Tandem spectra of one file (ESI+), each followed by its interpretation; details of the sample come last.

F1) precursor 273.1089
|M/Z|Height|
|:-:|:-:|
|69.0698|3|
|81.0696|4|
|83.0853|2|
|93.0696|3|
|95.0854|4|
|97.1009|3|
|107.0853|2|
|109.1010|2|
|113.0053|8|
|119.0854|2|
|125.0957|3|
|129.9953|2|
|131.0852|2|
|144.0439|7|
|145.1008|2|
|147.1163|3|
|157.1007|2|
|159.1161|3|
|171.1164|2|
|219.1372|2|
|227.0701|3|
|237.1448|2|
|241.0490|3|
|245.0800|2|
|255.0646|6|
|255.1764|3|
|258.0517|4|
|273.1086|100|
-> Ion formula probably C14H18NaO4+. Retention 269 s.
Structure candidates for C14H18O4 [M+Na]+, most likely first: CC(=O)C12OC1C1(C)C(=CC2=O)CCC(O)C1C 9%; CC(=O)C12OC1C1(C)C(=CC2=O)C(O)CCC1C 6%; none of these 85%
Assigned peaks: 69.0698: C5H9+; 81.0696: C6H9+ (C8H9NaO4 lost); 83.0853: C6H11+ (C8H7NaO4 lost); 93.0696: C7H9+ (C7H9NaO4 lost); 95.0854: C7H11+ (C7H7NaO4 lost); 97.1009: C7H13+ (C7H5NaO4 lost); 107.0853: C8H11+ (C6H7NaO4 lost); 109.1010: C8H13+ (C6H5NaO4 lost); 119.0854: C9H11+ (C5H7NaO4 lost); 125.0957: C8H13O+ (C6H5NaO3 lost); 131.0852: C10H11+ (C4H7NaO4 lost); 145.1008: C11H13+ (C3H5NaO4 lost); 147.1163: C11H15+ (C3H3NaO4 lost); 157.1007: C12H13+ (C2H5NaO4 lost); 159.1161: C12H15+ (C2H3NaO4 lost); 171.1164: C13H15+ (CH3NaO4 lost); 273.1086: precursor

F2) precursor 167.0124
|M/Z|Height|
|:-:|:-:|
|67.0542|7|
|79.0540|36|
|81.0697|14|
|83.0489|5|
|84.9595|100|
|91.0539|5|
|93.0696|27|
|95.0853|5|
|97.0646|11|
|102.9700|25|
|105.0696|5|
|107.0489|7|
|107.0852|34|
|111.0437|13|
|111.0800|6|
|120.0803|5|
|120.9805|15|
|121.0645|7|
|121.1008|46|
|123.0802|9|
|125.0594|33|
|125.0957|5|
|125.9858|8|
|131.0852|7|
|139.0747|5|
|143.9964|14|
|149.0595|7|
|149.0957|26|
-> Likely inorganic or metal-containing ion. A better scan would help confirm this. Retention 267 s.

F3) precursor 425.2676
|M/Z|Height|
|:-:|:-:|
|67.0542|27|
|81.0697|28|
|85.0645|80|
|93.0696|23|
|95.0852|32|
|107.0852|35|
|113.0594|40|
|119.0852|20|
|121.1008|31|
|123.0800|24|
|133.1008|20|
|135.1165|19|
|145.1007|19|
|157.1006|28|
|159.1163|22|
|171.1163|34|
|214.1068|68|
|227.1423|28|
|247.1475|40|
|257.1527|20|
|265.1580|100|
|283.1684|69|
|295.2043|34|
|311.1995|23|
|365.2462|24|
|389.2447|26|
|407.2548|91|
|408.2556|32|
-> Precursor loses C2H4O2 to 365.2462. Low-mass fragments fit 171.1163 C13H15+, 159.1163 C12H15+, 157.1006 C12H13+, 145.1007 C11H13+, 135.1165 C10H15+, 133.1008 C10H13+, 123.0800 C8H11O+, 119.0852 C9H11+, 113.0594 C6H9O2+, 107.0852 C8H11+, 95.0852 C7H11+, 93.0696 C7H9+, 85.0645 C5H9O+, 81.0697 C6H9+, 67.0542 C5H7+. No confident formula. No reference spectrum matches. Retention 282 s.

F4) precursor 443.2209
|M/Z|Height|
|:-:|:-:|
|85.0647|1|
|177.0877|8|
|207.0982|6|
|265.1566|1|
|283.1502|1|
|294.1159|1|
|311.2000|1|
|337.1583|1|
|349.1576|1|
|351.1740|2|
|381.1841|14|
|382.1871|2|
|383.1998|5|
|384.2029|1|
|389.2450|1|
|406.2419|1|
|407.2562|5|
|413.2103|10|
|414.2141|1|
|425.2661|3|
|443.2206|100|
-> [M+Na]+ of C16H32N6O7; a weak lead is COCOCN(COC)c1nc(N(COC)COC)nc(N(COC)COC)n1 or something close to it. Retention 271 s.
Structure candidates for C16H32N6O7 [M+Na]+, most likely first: COCOCN(COC)c1nc(N(COC)COC)nc(N(COC)COC)n1 20%; COCN(COC)c1nc(N(COC)COC)nc(N(COC)COCCO)n1 (in silico) 4%; none of these 76%
Assigned peaks: 294.1159: C10H17N5NaO4+ (C6H15NO3 lost); 337.1583: C12H22N6NaO4+ (C4H10O3 lost); 351.1740: C13H24N6NaO4+ (C3H8O3 lost); 381.1841: C14H26N6NaO5+ (C2H6O2 lost); 383.1998: C14H28N6NaO5+ (C2H4O2 lost); 413.2103: C15H30N6NaO6+ (CH2O lost); 443.2206: precursor

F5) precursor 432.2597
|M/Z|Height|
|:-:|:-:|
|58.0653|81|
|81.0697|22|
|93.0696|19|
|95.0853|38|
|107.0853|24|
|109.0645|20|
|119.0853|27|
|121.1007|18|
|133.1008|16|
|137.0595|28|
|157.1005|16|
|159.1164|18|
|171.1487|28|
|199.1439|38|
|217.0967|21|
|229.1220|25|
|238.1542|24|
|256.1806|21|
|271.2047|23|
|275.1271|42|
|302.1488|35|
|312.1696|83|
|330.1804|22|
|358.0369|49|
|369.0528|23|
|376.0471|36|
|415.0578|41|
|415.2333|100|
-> Ion formula probably C22H34N5O4+. Retention 276 s.
Assigned peaks: 58.0653: C3H8N+; 81.0697: C6H9+; 93.0696: C7H9+; 95.0853: C7H11+; 107.0853: C8H11+; 109.0645: C7H9O+; 119.0853: C9H11+; 133.1008: C10H13+; 137.0595: C8H9O2+; 157.1005: C12H13+; 159.1164: C12H15+; 171.1487: C9H19N2O+; 199.1439: C10H19N2O2+; 217.0967: C12H13N2O2+; 229.1220: C15H17O2+; 238.1542: C12H20N3O2+ (C10H14N2O2 lost); 256.1806: C16H22N3+ (C6H12N2O4 lost); 271.2047: C19H27O+ (C3H7N5O3 lost); 275.1271: C16H19O4+ (C6H15N5 lost); 302.1488: C16H20N3O3+ (C6H14N2O lost); 312.1696: C18H22N3O2+ (C4H12N2O2 lost); 330.1804: C18H24N3O3+ (C4H10N2O lost); 415.2333: C22H31N4O4+ (NH3 lost)

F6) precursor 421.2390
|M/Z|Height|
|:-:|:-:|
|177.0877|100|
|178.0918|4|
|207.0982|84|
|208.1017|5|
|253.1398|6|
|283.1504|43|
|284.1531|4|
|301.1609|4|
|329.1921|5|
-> [M+H]+ of C16H32N6O7, probably COCOCN(COC)c1nc(N(COC)COC)nc(N(COC)COC)n1. Class: Organonitrogen compounds. Retention 272 s.
Structure candidates for C16H32N6O7 [M+H]+, most likely first: COCOCN(COC)c1nc(N(COC)COC)nc(N(COC)COC)n1 76%; none of these 24%
Assigned peaks: 177.0877: C7H9N6+; 207.0982: C8H11N6O+; 329.1921: C13H25N6O4+ (C3H8O3 lost)

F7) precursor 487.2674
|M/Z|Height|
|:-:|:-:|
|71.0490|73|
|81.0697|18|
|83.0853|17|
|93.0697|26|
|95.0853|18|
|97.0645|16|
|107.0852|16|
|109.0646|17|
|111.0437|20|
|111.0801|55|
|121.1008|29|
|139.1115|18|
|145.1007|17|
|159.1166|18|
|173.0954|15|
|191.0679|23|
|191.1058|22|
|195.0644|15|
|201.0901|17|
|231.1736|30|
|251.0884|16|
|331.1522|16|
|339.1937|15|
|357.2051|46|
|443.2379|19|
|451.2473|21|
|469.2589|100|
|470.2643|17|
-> Composition C28H39O7+; not identified further. Retention 271 s.
Assigned peaks: 71.0490: C4H7O+; 81.0697: C6H9+; 83.0853: C6H11+; 93.0697: C7H9+; 95.0853: C7H11+; 97.0645: C6H9O+; 107.0852: C8H11+; 109.0646: C7H9O+; 111.0437: C6H7O2+; 111.0801: C7H11O+; 139.1115: C9H15O+; 145.1007: C11H13+; 159.1166: C12H15+; 173.0954: C12H13O+; 191.1058: C12H15O2+; 195.0644: C10H11O4+; 201.0901: C13H13O2+; 231.1736: C16H23O+; 331.1522: C19H23O5+ (C9H16O2 lost); 339.1937: C22H27O3+ (C6H12O4 lost); 357.2051: C22H29O4+ (C6H10O3 lost); 451.2473: C28H35O5+ (2 H2O lost)

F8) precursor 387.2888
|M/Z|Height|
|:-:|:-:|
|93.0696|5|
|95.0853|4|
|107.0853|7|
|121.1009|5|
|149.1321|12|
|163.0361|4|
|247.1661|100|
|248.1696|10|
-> Ion formula probably C25H39O3+. A better scan would help confirm this. Retention 270 s.

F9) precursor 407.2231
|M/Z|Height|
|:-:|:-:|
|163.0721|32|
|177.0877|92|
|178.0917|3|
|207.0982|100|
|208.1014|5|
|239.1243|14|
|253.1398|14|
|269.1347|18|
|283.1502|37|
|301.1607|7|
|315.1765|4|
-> Ion C15H31N6O7+, likely [M+H]+ of C15H30N6O7; structure open. Retention 272 s.
Structure candidates for C15H30N6O7 [M+H]+, most likely first: COCOCN(COC)c1nc(N(CO)COC)nc(N(COC)COC)n1 49%; none of these 51%
Assigned peaks: 163.0721: C6H7N6+; 177.0877: C7H9N6+; 207.0982: C8H11N6O+; 283.1502: C10H23N2O7+ (C5H8N4 lost); 301.1607: C11H21N6O4+ (C4H10O3 lost)

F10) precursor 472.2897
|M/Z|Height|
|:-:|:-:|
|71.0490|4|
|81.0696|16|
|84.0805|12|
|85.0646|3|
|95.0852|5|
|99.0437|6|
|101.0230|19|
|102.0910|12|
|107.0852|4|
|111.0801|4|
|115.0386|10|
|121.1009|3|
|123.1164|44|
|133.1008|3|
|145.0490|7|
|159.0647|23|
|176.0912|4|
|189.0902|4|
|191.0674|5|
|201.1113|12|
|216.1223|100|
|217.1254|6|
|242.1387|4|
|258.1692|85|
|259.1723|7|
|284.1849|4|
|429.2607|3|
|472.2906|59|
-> Ion formula probably C24H42NO8+. A better scan would help confirm this. Retention 272 s.
Assigned peaks: 81.0696: C6H9+; 84.0805: C5H10N+; 95.0852: C7H11+; 99.0437: C5H7O2+; 101.0230: C4H5O3+; 102.0910: C5H12NO+; 111.0801: C7H11O+; 115.0386: C5H7O3+; 123.1164: C9H15+; 145.0490: C6H9O4+; 159.0647: C7H11O4+; 201.1113: C10H17O4+; 216.1223: C10H18NO4+; 258.1692: C13H24NO4+; 284.1849: C15H26NO4+ (C9H16O4 lost); 472.2906: precursor

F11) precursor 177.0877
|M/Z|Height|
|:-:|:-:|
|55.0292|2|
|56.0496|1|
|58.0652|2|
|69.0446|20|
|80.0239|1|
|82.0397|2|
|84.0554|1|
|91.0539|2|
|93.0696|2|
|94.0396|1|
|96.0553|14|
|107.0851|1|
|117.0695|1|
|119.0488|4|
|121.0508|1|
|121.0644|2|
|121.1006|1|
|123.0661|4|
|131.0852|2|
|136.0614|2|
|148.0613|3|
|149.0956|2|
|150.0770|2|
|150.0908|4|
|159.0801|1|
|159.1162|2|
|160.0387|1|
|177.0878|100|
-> Ion formula probably C7H9N6+. Retention 272 s.
Assigned peaks: 55.0292: C2H3N2+ (C5H6N4 lost); 56.0496: C3H6N+ (C4H3N5 lost); 69.0446: C3H5N2+ (C4H4N4 lost); 80.0239: C3H2N3+ (C4H7N3 lost); 82.0397: C3H4N3+ (C4H5N3 lost); 84.0554: C3H6N3+ (C4H3N3 lost); 94.0396: C4H4N3+ (C3H5N3 lost); 96.0553: C4H6N3+ (C3H3N3 lost); 123.0661: C5H7N4+ (C2H2N2 lost); 136.0614: C5H6N5+ (C2H3N lost); 148.0613: C6H6N5+ (CH3N lost); 150.0770: C6H8N5+ (HCN lost); 177.0878: precursor

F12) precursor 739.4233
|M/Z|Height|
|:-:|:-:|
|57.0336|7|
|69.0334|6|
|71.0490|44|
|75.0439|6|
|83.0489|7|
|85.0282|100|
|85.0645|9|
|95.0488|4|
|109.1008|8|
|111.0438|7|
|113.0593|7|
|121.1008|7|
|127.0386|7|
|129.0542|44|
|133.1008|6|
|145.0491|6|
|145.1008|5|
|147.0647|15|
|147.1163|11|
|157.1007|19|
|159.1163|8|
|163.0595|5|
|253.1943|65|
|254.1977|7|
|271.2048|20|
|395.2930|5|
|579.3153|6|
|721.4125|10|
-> [M+H]+ of C39H62O13; a weak lead is CC1OC(OC2C(OC3CCC4(C)C(=CCC5C4CCC4(C)C5CC5OC6(CCC(CO)CO6)C(C)C54)C3)OC(CO)C(O)C2O)C(O)C(O)C1O or something close to it. Class: Steroids and steroid derivatives. Retention 278 s.
Assigned peaks: 57.0336: C3H5O+; 69.0334: C4H5O+; 71.0490: C4H7O+; 75.0439: C3H7O2+; 83.0489: C5H7O+; 85.0282: C4H5O2+; 85.0645: C5H9O+; 95.0488: C6H7O+; 109.1008: C8H13+; 111.0438: C6H7O2+; 113.0593: C6H9O2+; 127.0386: C6H7O3+; 129.0542: C6H9O3+; 133.1008: C10H13+; 145.0491: C6H9O4+; 145.1008: C11H13+; 147.0647: C6H11O4+; 147.1163: C11H15+; 157.1007: C12H13+; 159.1163: C12H15+; 163.0595: C6H11O5+; 253.1943: C19H25+; 271.2048: C19H27O+; 395.2930: C27H39O2+; 579.3153: C31H47O10+ (C8H16O3 lost); 721.4125: C39H61O12+ (H2O lost)

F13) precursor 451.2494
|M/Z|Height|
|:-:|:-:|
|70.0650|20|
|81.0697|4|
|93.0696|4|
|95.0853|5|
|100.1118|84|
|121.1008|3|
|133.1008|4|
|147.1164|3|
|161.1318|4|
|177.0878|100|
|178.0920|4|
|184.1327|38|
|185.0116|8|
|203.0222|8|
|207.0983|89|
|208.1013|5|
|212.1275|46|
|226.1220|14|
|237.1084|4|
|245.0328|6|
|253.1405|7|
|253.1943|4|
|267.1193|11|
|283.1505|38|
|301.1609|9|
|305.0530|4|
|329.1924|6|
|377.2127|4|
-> Low-mass fragments fit 100.1118 C6H14N+, 70.0650 C4H8N+. Commonly read as 70.0650 (proline immonium), though other structures fit. No confident formula. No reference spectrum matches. Retention 278 s.

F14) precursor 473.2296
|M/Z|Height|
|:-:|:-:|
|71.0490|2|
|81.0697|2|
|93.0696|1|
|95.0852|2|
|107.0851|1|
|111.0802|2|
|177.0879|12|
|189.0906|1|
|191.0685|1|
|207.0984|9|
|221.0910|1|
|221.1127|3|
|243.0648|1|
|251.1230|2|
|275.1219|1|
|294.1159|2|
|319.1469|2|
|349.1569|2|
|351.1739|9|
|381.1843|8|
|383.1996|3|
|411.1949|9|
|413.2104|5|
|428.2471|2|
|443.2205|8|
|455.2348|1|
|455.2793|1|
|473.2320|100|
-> Ion formula probably C17H34N6NaO8+. Retention 281 s.
Assigned peaks: 71.0490: C4H7O+; 81.0697: C6H9+; 93.0696: C7H9+; 95.0852: C7H11+; 107.0851: C8H11+; 111.0802: C7H11O+; 189.0906: C12H13O2+; 191.0685: C9H9N3O2+•; 221.0910: C11H13N2O3+; 221.1127: C8H17N2O5+; 275.1219: C9H17N5O5+•; 319.1469: C11H24N2NaO7+ (C6H10N4O lost); 349.1569: C12H26N2NaO8+ (C5H8N4 lost); 381.1843: C14H26N6NaO5+ (C3H8O3 lost); 383.1996: C14H28N6NaO5+ (C3H6O3 lost); 411.1949: C15H28N6NaO6+ (C2H6O2 lost); 413.2104: C15H30N6NaO6+ (C2H4O2 lost); 443.2205: C16H32N6NaO7+ (CH2O lost); 473.2320: precursor

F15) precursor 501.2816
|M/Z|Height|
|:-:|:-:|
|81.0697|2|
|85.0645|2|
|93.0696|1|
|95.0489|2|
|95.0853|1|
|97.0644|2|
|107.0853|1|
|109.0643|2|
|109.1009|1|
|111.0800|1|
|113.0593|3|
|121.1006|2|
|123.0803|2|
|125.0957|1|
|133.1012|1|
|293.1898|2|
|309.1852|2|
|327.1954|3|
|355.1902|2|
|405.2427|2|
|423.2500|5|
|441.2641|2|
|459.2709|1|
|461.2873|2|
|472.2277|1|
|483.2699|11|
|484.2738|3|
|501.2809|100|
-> Ion formula probably C27H42NaO7+. Retention 272 s.
Assigned peaks: 81.0697: C6H9+; 85.0645: C5H9O+; 93.0696: C7H9+; 95.0489: C6H7O+; 95.0853: C7H11+; 97.0644: C6H9O+; 107.0853: C8H11+; 109.0643: C7H9O+; 109.1009: C8H13+; 111.0800: C7H11O+; 113.0593: C6H9O2+; 123.0803: C8H11O+; 125.0957: C8H13O+; 133.1012: C10H13+; 327.1954: C21H27O3+ (C6H15NaO4 lost); 405.2427: C27H33O3+ (H9NaO4 lost); 423.2500: C25H36NaO4+ (C2H6O3 lost); 459.2709: C25H40NaO6+ (C2H2O lost); 483.2699: C27H40NaO6+ (H2O lost); 501.2809: precursor

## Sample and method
Sample origin: Alternaria
MS platform: Q Exactive
Extract: ethyl acetate
Material: fungal culture extract
Time: 3 weeks
Method: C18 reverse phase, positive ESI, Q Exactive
Study: Chemical and Genetic Fungal Diversity
Keywords: LCMS, ALTERNARIA
